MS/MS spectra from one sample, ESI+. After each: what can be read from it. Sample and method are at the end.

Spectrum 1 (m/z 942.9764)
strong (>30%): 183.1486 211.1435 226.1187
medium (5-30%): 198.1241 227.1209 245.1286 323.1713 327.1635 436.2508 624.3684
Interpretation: Unknown. Elutes at 4.9 min.

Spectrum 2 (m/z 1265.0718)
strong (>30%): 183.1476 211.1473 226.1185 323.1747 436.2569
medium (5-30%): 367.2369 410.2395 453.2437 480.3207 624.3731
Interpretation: No annotation. Elutes at 5.0 min.

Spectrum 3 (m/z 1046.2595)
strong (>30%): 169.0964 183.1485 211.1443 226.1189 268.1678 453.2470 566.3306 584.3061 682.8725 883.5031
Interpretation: No confident match or formula. Elutes at 4.7 min.

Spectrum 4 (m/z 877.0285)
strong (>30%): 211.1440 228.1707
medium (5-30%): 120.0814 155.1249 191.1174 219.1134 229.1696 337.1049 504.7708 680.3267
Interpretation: By mass alone: 120.0814 C8H10N+. Elutes at 3.6 min.

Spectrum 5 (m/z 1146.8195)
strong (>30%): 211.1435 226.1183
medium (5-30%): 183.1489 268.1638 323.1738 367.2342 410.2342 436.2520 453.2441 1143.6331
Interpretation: No annotation. Elutes at 5.1 min.

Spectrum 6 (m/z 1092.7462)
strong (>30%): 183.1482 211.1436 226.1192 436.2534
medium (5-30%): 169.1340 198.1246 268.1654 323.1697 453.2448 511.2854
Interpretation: Best ion formula, uncertain: C53H98N13O11+. A better scan would help confirm this. Confidence 0.78. Elutes at 5.0 min.
Fragment ions: 268.1654: C13H22N3O3+ | 226.1192: C10H16N3O3+ | 211.1436: C11H19N2O2+ | 198.1246: C9H16N3O2+ | 169.1340: C9H17N2O+

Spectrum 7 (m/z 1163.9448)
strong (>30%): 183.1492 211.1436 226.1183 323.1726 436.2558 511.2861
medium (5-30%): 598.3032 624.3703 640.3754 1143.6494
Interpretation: No confident match or formula. Elutes at 5.0 min.

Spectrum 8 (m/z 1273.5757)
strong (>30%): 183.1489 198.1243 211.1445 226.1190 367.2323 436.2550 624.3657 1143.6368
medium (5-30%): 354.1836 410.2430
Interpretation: No annotation. Elutes at 5.0 min.

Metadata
Sample origin: Homo sapiens
Mass spectrometer: maXis
Study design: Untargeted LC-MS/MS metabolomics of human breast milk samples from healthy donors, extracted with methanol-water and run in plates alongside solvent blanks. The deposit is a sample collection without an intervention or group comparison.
Extract: methanol-water (4:1)
Material: breast milk
Clinical group: healthy
Method: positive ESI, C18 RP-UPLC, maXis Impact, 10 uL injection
